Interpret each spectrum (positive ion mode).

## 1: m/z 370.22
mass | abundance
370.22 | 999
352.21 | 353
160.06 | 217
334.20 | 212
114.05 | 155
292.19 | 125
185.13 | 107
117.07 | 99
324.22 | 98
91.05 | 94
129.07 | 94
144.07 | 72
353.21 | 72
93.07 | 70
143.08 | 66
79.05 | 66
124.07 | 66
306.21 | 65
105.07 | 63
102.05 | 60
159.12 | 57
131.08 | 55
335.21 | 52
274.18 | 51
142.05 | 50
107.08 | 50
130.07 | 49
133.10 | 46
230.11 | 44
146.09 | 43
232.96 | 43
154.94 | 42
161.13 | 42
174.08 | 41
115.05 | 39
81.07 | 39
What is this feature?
Best ion formula, uncertain: C19H32NO6+. Elutes at 138 s.

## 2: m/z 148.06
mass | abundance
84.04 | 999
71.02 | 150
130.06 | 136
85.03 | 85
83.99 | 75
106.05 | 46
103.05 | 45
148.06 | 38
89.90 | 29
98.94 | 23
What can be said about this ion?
Tentatively glutamic acid, NC(CCC(=O)O)C(=O)O (C5H9NO4, [M+H]+). Elutes at 140 s.
Chance of each structure for C5H9NO4 [M+H]+: 61% glutamic acid, NC(CCC(=O)O)C(=O)O; 6% 2-hydroxyglutaramic acid, NC(=O)CCC(O)C(=O)O; 33% not listed

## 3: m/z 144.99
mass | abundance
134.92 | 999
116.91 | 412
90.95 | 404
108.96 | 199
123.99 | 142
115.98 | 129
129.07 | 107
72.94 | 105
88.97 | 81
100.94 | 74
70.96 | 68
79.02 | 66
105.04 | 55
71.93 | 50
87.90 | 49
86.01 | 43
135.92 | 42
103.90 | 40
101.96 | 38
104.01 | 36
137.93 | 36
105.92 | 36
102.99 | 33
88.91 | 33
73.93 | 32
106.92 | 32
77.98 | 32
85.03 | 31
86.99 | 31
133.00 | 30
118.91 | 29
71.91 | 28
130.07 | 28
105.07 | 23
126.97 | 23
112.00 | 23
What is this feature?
Reads as inorganic or metal-containing ion. Elutes at 140 s.

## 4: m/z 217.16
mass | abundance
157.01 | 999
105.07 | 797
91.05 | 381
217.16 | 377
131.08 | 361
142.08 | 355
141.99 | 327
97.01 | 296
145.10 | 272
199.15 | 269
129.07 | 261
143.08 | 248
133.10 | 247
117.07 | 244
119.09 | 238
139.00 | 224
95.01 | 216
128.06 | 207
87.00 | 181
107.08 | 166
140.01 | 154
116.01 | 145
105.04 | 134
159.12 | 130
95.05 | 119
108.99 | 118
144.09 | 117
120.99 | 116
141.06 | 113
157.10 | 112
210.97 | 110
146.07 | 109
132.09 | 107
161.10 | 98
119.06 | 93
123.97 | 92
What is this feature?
Best ion formula, uncertain: C15H21O+. Elutes at 141 s.

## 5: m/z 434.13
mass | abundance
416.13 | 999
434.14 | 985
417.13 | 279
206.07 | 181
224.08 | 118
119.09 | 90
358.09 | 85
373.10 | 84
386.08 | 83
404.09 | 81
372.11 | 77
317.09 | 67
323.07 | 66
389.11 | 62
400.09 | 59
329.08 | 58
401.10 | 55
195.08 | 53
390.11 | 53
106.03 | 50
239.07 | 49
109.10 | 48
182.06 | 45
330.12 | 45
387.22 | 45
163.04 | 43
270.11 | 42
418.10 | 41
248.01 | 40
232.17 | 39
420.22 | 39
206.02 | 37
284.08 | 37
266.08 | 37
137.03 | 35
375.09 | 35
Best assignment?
Best ion formula, uncertain: C23H20N3O6+. Elutes at 168 s.
Chance of each structure for C23H19N3O6 [M+H]+: 15% COc1cc(C(=O)O)c(-n2c(-c3cccnc3)nc3ccccc3c2=O)c(OC)c1OC (in silico); 85% not listed

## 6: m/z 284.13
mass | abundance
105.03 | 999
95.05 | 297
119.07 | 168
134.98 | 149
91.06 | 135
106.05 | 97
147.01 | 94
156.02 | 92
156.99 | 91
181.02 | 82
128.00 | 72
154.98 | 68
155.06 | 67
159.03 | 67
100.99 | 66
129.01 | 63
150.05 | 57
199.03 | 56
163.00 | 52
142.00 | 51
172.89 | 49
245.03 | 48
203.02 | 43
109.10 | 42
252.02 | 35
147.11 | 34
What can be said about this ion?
Best ion formula, uncertain: C17H18NO3+. Elutes at 181 s.

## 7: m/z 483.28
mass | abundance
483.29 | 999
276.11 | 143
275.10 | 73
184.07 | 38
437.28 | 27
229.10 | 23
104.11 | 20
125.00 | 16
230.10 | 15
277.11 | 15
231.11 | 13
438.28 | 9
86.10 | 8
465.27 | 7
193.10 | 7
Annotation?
C28H39N2O5+; most likely C28H38N2O5 as [M+H]+. No structure assigned. Elutes at 182 s.
Chance of each structure for C28H38N2O5 [M+H]+: 52% CC1CCC2C(C)(C)C(O)CCC2(C)C12Cc1c(O)cc3c(c1O2)CN(C1CCCNC1=O)C3=O; 5% FGFC2, CC(C)=CCCC(C)=CCCC1(C)Oc2c(c(O)cc3c2CN(C2CCCNC2=O)C3=O)CC1O; 43% not listed

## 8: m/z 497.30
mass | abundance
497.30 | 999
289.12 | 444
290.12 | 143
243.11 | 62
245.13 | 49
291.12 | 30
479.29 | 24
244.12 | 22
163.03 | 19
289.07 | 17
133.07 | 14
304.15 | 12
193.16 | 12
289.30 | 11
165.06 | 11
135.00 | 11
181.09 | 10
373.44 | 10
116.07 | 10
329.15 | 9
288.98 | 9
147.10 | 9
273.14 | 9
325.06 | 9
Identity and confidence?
Best ion formula, uncertain: C29H41N2O5+. This scan alone may not settle the call. Elutes at 182 s.

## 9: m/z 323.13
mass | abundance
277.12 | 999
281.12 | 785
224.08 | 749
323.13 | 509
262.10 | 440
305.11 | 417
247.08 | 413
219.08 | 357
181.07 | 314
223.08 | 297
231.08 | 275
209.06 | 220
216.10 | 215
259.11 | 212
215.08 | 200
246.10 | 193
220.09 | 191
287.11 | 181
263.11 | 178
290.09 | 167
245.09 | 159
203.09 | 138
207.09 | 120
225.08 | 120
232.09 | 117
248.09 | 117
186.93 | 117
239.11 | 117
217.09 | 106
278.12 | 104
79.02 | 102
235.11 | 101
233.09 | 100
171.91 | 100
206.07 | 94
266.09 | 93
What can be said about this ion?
C20H19O4+; most likely C20H18O4 as [M+H]+. No structure assigned. Elutes at 186 s.

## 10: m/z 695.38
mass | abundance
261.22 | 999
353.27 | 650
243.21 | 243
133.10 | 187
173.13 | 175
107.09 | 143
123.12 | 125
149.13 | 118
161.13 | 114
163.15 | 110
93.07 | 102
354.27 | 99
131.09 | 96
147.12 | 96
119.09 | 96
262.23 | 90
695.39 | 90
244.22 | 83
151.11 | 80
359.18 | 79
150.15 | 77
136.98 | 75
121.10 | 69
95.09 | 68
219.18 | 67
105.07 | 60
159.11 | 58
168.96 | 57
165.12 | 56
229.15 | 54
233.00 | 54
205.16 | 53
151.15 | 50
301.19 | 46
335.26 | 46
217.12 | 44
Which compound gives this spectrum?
Best ion formula, uncertain: C33H59O15+. Elutes at 186 s.

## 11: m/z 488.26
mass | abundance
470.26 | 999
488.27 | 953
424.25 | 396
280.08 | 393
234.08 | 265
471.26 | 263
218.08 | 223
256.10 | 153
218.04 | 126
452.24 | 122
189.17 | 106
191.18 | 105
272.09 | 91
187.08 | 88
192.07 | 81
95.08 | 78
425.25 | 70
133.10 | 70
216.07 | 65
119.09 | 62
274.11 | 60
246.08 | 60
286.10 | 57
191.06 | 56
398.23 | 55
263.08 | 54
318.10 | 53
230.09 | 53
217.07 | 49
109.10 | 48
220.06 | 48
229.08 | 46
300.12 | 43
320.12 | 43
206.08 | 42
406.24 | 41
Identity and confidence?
C27H38NO7+; most likely C27H37NO7 as [M+H]+. No structure assigned. Elutes at 196 s.
Chance of each structure for C27H37NO7 [M+H]+: 38% CC(O)C(C(=O)O)N1Cc2c(cc(O)c3c2OC2(C3)C(C)CCC3C(C)(C)C(O)CCC32C)C1=O; 62% not listed

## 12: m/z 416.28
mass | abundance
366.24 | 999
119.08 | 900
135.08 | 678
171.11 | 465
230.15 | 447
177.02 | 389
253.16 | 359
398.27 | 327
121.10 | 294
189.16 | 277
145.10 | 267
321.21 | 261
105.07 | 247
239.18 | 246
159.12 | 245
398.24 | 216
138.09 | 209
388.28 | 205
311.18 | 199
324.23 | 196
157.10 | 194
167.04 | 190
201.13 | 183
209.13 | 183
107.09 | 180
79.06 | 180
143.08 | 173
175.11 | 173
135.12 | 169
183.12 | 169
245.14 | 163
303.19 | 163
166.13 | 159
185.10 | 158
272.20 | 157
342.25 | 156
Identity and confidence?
Best ion formula, uncertain: C25H38NO4+. This scan alone may not settle the call. Elutes at 209 s.

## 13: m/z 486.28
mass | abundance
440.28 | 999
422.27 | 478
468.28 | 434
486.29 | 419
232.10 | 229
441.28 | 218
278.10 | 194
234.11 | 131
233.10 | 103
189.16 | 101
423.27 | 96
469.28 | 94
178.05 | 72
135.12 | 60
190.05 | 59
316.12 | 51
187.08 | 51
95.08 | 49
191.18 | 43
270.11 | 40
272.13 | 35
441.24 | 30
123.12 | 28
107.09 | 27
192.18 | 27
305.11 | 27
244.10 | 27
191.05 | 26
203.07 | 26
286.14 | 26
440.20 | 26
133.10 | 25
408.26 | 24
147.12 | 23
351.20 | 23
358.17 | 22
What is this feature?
Tentatively CC(C)C(C(=O)O)N1Cc2c(cc(O)c3c2OC2(C3)C(C)CCC3C(C)(C)C(O)CCC32C)C1=O (C28H39NO6, [M+H]+). Class: Carboxylic acids and derivatives. Elutes at 219 s.
Chance of each structure for C28H39NO6 [M+H]+: 65% CC(C)C(C(=O)O)N1Cc2c(cc(O)c3c2OC2(C3)C(C)CCC3C(C)(C)C(O)CCC32C)C1=O; 35% not listed

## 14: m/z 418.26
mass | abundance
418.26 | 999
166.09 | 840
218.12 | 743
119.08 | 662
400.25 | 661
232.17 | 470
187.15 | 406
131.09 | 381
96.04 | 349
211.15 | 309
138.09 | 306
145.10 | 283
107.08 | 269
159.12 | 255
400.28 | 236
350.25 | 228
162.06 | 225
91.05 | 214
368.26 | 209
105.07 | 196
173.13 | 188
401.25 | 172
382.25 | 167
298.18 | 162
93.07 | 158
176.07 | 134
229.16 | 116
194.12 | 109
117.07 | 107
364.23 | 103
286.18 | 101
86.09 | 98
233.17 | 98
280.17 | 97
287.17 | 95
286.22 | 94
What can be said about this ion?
C24H36NO5+; most likely C24H35NO5 as [M+H]+. No structure assigned. Elutes at 226 s.
Chance of each structure for C24H35NO5 [M+H]+: 15% Aspochalasin T, CC1=CC2C=C(C)C(C)C3C(CC(C)C)NC(=O)C23C(=O)CC(O)C(=O)C(O)CC1; 85% not listed

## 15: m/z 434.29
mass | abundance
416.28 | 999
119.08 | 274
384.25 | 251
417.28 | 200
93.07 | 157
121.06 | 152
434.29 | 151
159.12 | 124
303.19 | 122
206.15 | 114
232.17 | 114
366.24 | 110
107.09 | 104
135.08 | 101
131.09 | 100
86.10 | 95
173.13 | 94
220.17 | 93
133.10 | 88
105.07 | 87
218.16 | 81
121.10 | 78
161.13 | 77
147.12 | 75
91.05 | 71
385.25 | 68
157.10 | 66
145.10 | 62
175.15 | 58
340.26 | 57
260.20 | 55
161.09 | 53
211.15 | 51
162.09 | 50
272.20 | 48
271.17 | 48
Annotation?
C25H40NO5+; most likely C25H39NO5 as [M+H]+. No structure assigned. Elutes at 239 s.
Chance of each structure for C25H39NO5 [M+H]+: 28% Amiaspochalasin G, COC(=O)C=CC(O)CCCC(C)=CC1C=C(C)C(C)C2C(CC(C)C)NC(=O)C12O; 17% Flavichalasine F, COC1CC(=O)C23C(=O)NC(CC(C)C)C2C(C)C(C)=CC3C=C(C)CCC(O)C1O; 11% aspochalasin K, COC1C(O)CCC(C)=CC2C=C(C)C(C)C3C(CC(C)C)NC(=O)C23C(=O)CC1O; 44% not listed

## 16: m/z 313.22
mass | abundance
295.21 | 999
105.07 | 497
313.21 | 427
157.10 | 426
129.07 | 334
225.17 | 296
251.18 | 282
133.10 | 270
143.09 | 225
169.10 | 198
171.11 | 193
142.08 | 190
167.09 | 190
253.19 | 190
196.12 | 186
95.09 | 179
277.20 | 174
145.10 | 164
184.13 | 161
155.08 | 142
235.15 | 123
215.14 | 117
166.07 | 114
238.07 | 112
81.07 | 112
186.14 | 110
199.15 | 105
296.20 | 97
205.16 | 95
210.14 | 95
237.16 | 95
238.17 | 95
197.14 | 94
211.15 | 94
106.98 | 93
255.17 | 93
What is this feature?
Best ion formula, uncertain: C21H29O2+. Elutes at 251 s.

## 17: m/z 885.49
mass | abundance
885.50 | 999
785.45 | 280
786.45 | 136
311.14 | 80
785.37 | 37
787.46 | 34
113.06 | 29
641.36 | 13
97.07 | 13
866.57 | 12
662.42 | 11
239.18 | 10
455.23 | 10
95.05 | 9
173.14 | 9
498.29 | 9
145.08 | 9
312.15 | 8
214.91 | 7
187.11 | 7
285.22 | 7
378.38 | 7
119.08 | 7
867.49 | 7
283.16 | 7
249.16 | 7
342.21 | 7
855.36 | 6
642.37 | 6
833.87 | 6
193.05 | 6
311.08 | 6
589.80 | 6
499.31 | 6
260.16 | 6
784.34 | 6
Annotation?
C47H74NaO14+; most likely C47H74O14 as [M+Na]+. No structure assigned. Elutes at 265 s.
Chance of each structure for C47H74O14 [M+Na]+: 12% CC=C(C)C(=O)OC1CC2C(CC=C3CC(OC4CC(OC)C(OC5CC(OC)C(OC6CC(OC)C(O)C(C)O6)C(C)O5)C(C)O4)CCC32C)C2(O)CCC(C(C)=O)C12C (in silico); 10% CC=C(C)C(=O)OC1CC2C(CC=C3CC(OC4CC(OC)C(OC5CC(OC)C(OC6OC(C)C(O)C(C)C6O)C(C)O5)C(C)O4)CCC32C)C2(O)CCC(C(C)=O)C12C; 6% CC=C(C)C(=O)OC1CC2C(CC=C3CC(OC4CC(OC)C(OC5CC(C)C(OC6OC(C)C(O)C(OC)C6O)C(C)O5)C(C)O4)CCC32C)C2(O)CCC(C(C)=O)C12C; 5% CC=C(C)C(=O)OC1CC(C2CC(OC)C(OC3CC(OC)C(OC4OC(C)C(O)C(OC)C4O)C(C)O3)C(C)O2)CC2=CCC3C(CCC4(C)C(C(C)=O)CCC34O)C21C; 67% not listed

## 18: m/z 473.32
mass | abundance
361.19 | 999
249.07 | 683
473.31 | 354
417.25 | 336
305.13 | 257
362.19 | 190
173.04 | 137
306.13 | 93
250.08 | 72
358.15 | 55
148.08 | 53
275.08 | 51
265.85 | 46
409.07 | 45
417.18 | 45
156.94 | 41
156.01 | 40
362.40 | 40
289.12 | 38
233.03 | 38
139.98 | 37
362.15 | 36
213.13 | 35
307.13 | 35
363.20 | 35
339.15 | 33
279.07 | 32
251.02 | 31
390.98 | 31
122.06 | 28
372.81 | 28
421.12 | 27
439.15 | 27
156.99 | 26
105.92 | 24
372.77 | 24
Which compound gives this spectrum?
C29H46O3P+; most likely C29H45O3P as [M+H]+. No structure assigned. Elutes at 314 s.
Chance of each structure for C29H45O3P [M+H]+: 25% CC(C)(C)c1ccc(OP(C)(=O)Oc2ccc(C(C)(C)C)cc2C(C)(C)C)c(C(C)(C)C)c1; 14% bis(2,4-ditert-butylphenyl) methyl phosphite, COP(Oc1ccc(C(C)(C)C)cc1C(C)(C)C)Oc1ccc(C(C)(C)C)cc1C(C)(C)C; 11% Cc1cc(C(C)(C)C)c(OP(O)Oc2ccc(C(C)(C)C)cc2C(C)(C)C)c(C(C)(C)C)c1; 50% not listed

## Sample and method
Mass spectrometer: Maxis II HD Bruker q-TOF
Preparation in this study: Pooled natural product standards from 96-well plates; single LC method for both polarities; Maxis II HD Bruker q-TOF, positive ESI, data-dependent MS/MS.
Run type: standard
Title: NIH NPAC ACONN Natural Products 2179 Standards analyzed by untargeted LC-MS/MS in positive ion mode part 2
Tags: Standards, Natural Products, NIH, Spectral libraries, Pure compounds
